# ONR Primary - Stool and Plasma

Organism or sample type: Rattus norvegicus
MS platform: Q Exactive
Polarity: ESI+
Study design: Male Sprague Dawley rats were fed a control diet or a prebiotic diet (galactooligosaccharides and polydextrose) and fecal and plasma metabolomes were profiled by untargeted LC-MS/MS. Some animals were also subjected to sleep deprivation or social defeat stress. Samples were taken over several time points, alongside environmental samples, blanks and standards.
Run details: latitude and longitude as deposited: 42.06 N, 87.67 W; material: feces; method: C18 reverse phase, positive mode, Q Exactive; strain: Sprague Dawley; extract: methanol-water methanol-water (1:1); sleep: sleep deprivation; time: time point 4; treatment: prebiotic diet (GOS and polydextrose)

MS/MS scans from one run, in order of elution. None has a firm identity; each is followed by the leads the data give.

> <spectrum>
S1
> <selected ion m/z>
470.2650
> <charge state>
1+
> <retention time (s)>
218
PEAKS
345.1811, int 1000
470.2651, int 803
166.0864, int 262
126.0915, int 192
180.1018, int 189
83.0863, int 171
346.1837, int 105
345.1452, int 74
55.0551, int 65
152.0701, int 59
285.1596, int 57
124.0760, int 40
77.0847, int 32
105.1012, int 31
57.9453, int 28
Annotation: Ion formula probably C26H36N3O5+. Possibly formed in the source. (p = 0.85)

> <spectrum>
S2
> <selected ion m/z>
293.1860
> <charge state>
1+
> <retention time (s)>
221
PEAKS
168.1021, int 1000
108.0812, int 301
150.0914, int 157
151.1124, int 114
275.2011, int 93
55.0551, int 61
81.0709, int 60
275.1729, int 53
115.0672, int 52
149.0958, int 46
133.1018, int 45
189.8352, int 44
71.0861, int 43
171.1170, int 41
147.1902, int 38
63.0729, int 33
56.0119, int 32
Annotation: Composition C16H25N2O3+; not identified further. A better scan would help confirm this. (p = 0.96)

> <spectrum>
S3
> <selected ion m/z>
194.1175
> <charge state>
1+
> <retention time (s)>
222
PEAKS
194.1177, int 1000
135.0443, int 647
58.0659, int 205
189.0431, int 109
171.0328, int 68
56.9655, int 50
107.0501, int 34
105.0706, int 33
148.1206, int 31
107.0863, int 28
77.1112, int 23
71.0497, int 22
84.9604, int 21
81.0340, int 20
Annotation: Precursor loses C3H9N to 135.0443. Tentatively (4-carboxyphenyl)methyl-trimethylazanium, C[N+](C)(C)Cc1ccc(C(=O)O)cc1 (C11H16NO2, [M]+). (p = 0.55).
Structure candidates for C11H16NO2 [M]+, most likely first: (4-carboxyphenyl)methyl-trimethylazanium, C[N+](C)(C)Cc1ccc(C(=O)O)cc1 0.55; (3-carboxyphenyl)methyl-trimethylazanium, C[N+](C)(C)Cc1cccc(C(=O)O)c1 0.06; other 0.39

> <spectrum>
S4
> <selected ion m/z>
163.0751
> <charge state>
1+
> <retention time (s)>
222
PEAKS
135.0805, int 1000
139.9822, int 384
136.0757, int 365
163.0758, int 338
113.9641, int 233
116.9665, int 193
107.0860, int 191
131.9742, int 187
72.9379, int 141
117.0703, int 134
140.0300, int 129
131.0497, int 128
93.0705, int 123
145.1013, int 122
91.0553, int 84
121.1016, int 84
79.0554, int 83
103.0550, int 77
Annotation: Precursor loses CO to 135.0805, CH4O to 131.0497, CH2O2 to 117.0703. Composition C10H11O2+; not identified further.

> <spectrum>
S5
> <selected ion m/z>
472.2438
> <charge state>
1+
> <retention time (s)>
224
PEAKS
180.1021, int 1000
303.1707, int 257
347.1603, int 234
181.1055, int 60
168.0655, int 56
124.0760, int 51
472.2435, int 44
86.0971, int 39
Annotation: Fragments with one fitting formula: 168.0655 C8H10NO3+, 124.0760 C7H10NO+.

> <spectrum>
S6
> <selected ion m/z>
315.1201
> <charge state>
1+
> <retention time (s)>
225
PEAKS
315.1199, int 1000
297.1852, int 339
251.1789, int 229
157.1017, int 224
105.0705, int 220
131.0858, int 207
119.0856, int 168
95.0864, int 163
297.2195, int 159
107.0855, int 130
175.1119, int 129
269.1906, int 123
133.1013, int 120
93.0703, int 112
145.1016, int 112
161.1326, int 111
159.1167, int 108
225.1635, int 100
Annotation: Ion formula probably C16H20NaO5+. This ion alone may not settle the call. (p = 0.88)

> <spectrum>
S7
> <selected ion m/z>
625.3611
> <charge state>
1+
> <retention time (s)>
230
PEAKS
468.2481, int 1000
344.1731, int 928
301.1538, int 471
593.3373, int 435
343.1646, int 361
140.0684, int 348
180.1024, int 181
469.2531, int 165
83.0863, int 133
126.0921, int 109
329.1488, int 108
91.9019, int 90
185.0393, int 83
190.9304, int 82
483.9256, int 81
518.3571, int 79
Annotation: Precursor loses CH4O to 593.3373. C34H49N4O7+; most likely C34H48N4O7 as [M+H]+. No structure assigned.

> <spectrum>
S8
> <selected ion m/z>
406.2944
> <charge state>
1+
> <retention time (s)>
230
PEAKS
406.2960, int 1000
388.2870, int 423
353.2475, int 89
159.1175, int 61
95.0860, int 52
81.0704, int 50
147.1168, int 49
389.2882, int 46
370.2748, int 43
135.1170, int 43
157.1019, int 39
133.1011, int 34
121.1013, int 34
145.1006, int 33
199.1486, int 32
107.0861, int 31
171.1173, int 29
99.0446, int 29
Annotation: Precursor loses 2 H2O to 370.2748. Composition C24H40NO4+; not identified further.

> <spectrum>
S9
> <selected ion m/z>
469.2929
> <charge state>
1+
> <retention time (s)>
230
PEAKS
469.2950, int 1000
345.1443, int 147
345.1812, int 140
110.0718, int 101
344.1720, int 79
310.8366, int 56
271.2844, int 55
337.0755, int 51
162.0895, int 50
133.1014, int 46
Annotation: Composition C27H42NaO5+; not identified further. This ion alone may not settle the call.

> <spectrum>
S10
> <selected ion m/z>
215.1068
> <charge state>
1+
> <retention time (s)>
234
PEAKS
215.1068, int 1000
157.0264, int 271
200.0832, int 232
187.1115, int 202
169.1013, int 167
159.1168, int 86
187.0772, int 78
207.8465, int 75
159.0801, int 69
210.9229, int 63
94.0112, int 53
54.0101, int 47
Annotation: Precursor loses CO to 187.1115, C2H4 to 187.0772, CH2O2 to 169.1013. Composition C14H15O2+; not identified further. (p = 1.00)

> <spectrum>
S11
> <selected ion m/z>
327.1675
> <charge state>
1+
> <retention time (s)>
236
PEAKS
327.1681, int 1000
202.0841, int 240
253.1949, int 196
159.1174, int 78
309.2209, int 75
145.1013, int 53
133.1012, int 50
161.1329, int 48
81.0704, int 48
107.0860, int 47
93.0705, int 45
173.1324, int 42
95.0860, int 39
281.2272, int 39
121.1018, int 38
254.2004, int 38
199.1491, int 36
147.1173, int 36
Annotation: Ion formula probably C17H24N2NaO3+. A better scan would help confirm this. (p = 0.79)

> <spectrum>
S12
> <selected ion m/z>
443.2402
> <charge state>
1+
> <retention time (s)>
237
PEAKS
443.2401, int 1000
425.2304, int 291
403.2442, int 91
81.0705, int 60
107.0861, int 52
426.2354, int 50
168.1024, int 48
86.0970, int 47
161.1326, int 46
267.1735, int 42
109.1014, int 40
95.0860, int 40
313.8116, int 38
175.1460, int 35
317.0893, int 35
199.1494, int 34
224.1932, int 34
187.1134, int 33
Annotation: Precursor loses H2O to 425.2304. Fragments with one fitting formula: 168.1024 C9H14NO2+, 107.0861 C8H11+, 81.0705 C6H9+.

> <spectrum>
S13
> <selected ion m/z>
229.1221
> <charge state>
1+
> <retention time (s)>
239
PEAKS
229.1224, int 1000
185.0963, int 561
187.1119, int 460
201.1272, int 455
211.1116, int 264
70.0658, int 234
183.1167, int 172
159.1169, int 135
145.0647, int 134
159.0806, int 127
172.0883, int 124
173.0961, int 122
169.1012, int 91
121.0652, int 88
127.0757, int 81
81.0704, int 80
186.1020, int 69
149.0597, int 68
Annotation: Precursor loses H2O to 211.1116, CO to 201.1272, C2H2O to 187.1119, CH2O2 to 183.1167. Fragments with one fitting formula: 159.1169 C12H15+, 145.0647 C10H9O+, 70.0658 C4H8N+.

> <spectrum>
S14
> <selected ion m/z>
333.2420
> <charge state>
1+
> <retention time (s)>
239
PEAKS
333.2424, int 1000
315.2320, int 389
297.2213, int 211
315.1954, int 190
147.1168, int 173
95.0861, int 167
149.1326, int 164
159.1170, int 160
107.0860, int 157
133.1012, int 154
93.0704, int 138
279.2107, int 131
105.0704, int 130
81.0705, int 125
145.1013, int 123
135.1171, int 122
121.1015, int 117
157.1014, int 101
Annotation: Precursor loses H2O to 315.2320, 2 H2O to 297.2213, 3 H2O to 279.2107. C21H33O3+; most likely C21H32O3 as [M+H]+. No structure assigned. Likely class: Steroids and steroid derivatives. (p = 0.88).
Structure candidates for C21H32O3 [M+H]+, most likely first: Alfaxalone, CC(=O)C1CCC2C3CCC4CC(O)CCC4(C)C3C(=O)CC12C 0.30; CC(=O)C1=CCC2C3CCC4CC(O)C(O)CC4(C)C3CCC12C 0.13; 21-Hydroxypregnenolone, CC12CCC(O)CC1=CCC1C2CCC2(C)C(C(=O)CO)CCC12 0.12; CC(=O)C1CCC2C3CC(O)=C4CC(O)CCC4(C)C3CCC12C 0.08; other 0.37

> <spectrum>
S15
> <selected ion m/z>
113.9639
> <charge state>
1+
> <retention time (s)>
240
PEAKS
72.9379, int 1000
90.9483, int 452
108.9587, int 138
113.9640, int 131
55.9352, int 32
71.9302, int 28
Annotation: Probably not a sample metabolite as such: iron adduct ion, FeC2H4NO+. (p = 0.97)

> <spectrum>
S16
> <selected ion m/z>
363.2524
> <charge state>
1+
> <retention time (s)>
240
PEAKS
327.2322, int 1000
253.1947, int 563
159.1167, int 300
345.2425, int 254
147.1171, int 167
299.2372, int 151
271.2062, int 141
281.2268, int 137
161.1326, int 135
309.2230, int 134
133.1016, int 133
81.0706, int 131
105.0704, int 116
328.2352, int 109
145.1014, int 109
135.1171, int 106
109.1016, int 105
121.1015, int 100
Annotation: Precursor loses H2O to 345.2425, 2 H2O to 327.2322, CH2O2 + H2O to 299.2372. C22H35O4+; most likely C22H34O4 as [M+H]+. No structure assigned. Likely class: Steroids and steroid derivatives. (p = 0.84).
Structure candidates, most likely first: Dinorhyocholic acid, CC(C(=O)O)C1CCC2C3C(O)C(O)C4CC(O)CCC4(C)C3CCC12C as [M+H-H2O]+ 0.12; CC1C(=O)OC2CC3C4CCC5CC(O)C(O)CC5(C)C4CCC3(C)C21 as [M+H]+ 0.09; CC(C(=O)O)C1CCC2C3CCC4CC(O)CCC4(C)C3C(=O)CC12C as [M+H]+ 0.08; Dinoravicholic acid, CC(C(=O)O)C1C(O)CC2C3C(O)CC4CC(O)CCC4(C)C3CCC21C as [M+H-H2O]+ 0.07; other 0.64

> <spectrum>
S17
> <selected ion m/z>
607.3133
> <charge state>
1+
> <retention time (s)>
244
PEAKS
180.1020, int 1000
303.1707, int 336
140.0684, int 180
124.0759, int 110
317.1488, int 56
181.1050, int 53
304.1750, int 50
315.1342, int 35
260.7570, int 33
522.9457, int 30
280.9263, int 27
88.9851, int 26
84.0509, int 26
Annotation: Ion formula probably C33H43N4O7+. (p = 0.72)

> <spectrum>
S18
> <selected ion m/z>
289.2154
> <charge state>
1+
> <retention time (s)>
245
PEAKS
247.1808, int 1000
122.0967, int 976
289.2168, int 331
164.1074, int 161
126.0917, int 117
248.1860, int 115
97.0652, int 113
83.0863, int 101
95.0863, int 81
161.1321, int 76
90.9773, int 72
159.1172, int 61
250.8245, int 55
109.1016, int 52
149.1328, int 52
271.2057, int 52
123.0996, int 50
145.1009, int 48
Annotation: Ion formula probably C19H29O2+. A better scan would help confirm this. Some main peaks are unassigned, so the spectrum may be mixed.

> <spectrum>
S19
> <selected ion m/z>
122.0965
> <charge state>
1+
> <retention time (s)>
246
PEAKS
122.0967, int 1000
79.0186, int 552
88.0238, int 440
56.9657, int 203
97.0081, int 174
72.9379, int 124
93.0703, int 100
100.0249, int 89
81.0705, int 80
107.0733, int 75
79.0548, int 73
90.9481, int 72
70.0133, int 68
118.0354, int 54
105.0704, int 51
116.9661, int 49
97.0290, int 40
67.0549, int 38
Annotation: C8H12N+; most likely C8H11N as [M+H]+. No structure assigned.

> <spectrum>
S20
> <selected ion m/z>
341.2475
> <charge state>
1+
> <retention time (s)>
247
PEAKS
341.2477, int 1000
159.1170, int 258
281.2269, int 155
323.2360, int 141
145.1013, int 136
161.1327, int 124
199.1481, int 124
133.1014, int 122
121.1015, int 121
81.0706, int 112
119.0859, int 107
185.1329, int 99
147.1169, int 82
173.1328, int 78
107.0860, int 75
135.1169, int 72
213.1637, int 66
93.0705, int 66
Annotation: Precursor loses C2H4O2 to 281.2269. C23H33O2+; most likely C23H36O4 as [M+H-2H2O]+. No structure assigned. Likely class: Steroids and steroid derivatives. (p = 0.84).
Structure candidates for C23H36O4 [M+H-2H2O]+, most likely first: CC(CC(=O)O)C1CCC2C3C=CC4CC(O)CCC4(C)C3CC(O)C12C 0.08; CC(CC(=O)O)C1C=CC2C3C(O)CC4CC(O)CCC4(C)C3CCC12C (in silico) 0.03; other 0.89

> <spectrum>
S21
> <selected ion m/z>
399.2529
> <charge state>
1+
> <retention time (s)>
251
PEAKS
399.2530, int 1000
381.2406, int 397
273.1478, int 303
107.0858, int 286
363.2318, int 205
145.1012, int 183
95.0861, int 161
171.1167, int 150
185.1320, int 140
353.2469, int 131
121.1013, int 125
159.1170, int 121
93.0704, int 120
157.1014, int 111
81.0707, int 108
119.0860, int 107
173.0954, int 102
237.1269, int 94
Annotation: Precursor loses 2 H2O to 363.2318. Composition C25H35O4+; not identified further. (p = 1.00)

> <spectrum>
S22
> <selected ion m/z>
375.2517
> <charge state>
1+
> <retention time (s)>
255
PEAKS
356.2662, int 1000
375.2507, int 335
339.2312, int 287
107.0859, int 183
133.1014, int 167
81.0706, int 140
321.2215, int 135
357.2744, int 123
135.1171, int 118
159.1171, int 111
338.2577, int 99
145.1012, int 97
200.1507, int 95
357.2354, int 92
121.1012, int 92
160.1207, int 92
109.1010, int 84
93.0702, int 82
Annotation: Precursor loses 2 H2O to 339.2312, 3 H2O to 321.2215. Composition C23H35O4+; not identified further.

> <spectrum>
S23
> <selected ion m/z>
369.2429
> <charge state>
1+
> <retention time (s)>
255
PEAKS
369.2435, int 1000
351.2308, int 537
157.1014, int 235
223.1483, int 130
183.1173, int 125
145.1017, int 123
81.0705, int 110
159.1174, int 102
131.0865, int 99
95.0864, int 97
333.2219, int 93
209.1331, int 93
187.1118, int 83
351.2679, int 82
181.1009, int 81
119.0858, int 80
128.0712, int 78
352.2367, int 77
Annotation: Precursor loses 2 H2O to 333.2219. Composition C24H33O3+; not identified further. (p = 0.97).
Structure candidates, most likely first: 12alpha-hydroxy-3-oxochola-4,6-dien-24-oate, CC(CCC(=O)O)C1CCC2C3C=CC4=CC(=O)CCC4(C)C3CC(O)C12C as [M+H-H2O]+ 0.05; 7beta-hydroxy-3,12-dioxo-5beta-cholan-24-oate, CC(CCC(=O)O)C1CCC2C3C(O)CC4CC(=O)CCC4(C)C3CC(=O)C12C as [M+H-2H2O]+ 0.05; 3alpha,12alpha-Dihydroxy-6-oxo-5beta-chol-7-en-24-oic Acid, CC(CCC(=O)O)C1CCC2C3=CC(=O)C4CC(O)CCC4(C)C3CC(O)C21C as [M+H-2H2O]+ 0.05; other 0.85

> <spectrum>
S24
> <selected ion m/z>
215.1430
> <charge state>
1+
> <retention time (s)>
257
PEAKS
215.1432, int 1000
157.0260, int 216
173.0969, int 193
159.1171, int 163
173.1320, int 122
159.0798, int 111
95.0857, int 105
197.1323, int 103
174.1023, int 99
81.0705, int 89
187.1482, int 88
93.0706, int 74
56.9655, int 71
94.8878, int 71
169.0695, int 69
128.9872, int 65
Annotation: Precursor loses H2O to 197.1323, C2H2O to 173.1320, C3H6 to 173.0969, C4H8 to 159.0798. C15H19O+; most likely C15H20O2 as [M+H-H2O]+. No structure assigned. A better scan would help confirm this. (p = 0.71).
Structure candidates for C15H20O2 [M+H-H2O]+, most likely first: C=C1C(=O)OC2CC3(C)CCCC(=C)C3CC12 0.26; C=C(C(=O)O)C1CC=C(C)C2CC=C(C)C2C1 0.07; beta-Cyclocostunolide, C=C1C(=O)OC2C1CCC1(C)CCCC(=C)C21 0.04; other 0.63

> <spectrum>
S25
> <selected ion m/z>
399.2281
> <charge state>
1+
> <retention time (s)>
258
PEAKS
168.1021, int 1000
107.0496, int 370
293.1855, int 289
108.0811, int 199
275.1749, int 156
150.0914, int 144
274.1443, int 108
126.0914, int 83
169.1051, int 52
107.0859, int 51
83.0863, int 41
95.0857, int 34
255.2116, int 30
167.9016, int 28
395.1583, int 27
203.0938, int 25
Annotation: C23H31N2O4+; most likely C23H30N2O4 as [M+H]+. No structure assigned. (p = 0.84)
